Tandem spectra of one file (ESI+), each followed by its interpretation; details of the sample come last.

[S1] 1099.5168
(111.0451 8.4) C6H7O2+, (155.0705 61.7) C8H11O3+, (156.0765 8.8), (173.0802 33.9) C8H13O4+, (174.0889 9.0), (217.1073 69.4) C10H17O5+, (218.1129 14.7), (261.1338 29.7) C12H21O6+, (389.1812 56.5) C18H29O9+, (390.1807 9.5), (433.2073 100.0) C20H33O10+, (434.2110 30.6), (435.2108 9.0), (477.2324 19.3), (561.2482 10.2), (562.2538 7.6), (605.2792 23.5) C28H45O14+, (606.2819 8.6), (649.3062 60.6) C30H49O15+, (650.3085 28.6), (651.3154 7.2) C30H51O15+, (693.3336 8.9) C32H53O16+, (777.3528 7.5), (821.3798 8.5), (865.4053 34.2), (866.4103 8.7), (1081.5076 18.1) C50H81O25+ (H2O lost), (1082.5005 10.9)
Annotation: Best ion formula, uncertain: C50H83O26+. Confidence 0.51. tR 390 s.

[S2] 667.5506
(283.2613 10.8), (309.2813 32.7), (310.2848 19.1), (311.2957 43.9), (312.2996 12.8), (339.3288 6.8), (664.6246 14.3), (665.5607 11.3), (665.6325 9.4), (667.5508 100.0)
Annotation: Candidate ion formulas, none certain: C40H75O7+ (72% of fragment height). tR 841 s.

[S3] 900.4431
(155.0729 48.8), (173.0799 44.8) C8H13O4+, (217.1070 69.7) C10H17O5+, (218.1185 25.6) C13H16NO2+, (261.1346 23.6) C12H21O6+, (389.1793 24.1) C18H29O9+, (390.1862 14.8), (433.2051 100.0), (434.2102 28.7), (477.2318 15.3), (561.2505 19.8) C26H41O13+, (649.3029 53.5) C30H49O15+, (650.3056 21.5), (865.4042 20.7) C40H65O20+ (H2O + NH3 lost), (866.4230 16.2)
Annotation: Best ion formula, uncertain: C40H70NO21+. Confidence 0.85. tR 359 s.

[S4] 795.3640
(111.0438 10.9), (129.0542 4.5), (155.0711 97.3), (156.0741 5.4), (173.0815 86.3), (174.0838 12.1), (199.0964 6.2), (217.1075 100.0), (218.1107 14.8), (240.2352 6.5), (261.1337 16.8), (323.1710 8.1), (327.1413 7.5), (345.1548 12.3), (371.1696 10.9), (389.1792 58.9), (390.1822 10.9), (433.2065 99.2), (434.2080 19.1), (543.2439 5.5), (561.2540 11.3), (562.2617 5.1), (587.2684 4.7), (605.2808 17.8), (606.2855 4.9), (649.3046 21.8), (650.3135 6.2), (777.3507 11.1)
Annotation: Neutral losses: H2O to 777.3507, C6H10O4 to 649.3046. tR 355 s.

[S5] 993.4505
(155.0708 0.8) C8H11O3+, (433.2099 0.9), (993.4490 100.0) precursor
Annotation: Best ion formula, uncertain: C44H74NaO23+. Another ion of the same compound would help confirm this. Confidence 0.84. tR 360 s.

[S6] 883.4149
(111.0438 8.7) C6H7O2+, (155.0711 76.4) C8H11O3+, (156.0743 6.6), (173.0813 58.2) C8H13O4+, (217.1072 76.9) C10H17O5+, (218.1111 8.9), (261.1327 20.9) C12H21O6+, (323.1721 6.1) C14H27O8+, (345.1527 6.7) C16H25O8+, (389.1810 39.3) C18H29O9+, (390.1848 9.2), (391.1867 4.2), (433.2063 100.0) C20H33O10+, (434.2084 24.0), (435.2196 4.4), (477.2339 13.7) C22H37O11+, (561.2524 7.9) C26H41O13+, (605.2804 15.2) C28H45O14+, (606.2809 5.0), (649.3049 52.0) C30H49O15+, (650.3076 14.2), (693.3356 6.7) C32H53O16+ (C8H14O5 lost), (777.3494 8.1) C36H57O18+ (C4H10O3 lost), (821.3804 7.0) C38H61O19+ (C2H6O2 lost), (822.3817 4.4), (865.4061 15.6) C40H65O20+ (H2O lost), (866.4048 12.5), (867.3984 4.5)
Annotation: Best ion formula, uncertain: C40H67O21+. Confidence 0.54. tR 358 s.

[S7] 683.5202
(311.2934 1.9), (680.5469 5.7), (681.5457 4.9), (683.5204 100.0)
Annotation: Likely inorganic or metal-containing ion. Confidence 0.80. tR 808 s.

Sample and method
Source given for the study: Homo sapiens
Acquired on: maXis
This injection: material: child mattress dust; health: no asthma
Dataset: Mattress Dust
MassIVE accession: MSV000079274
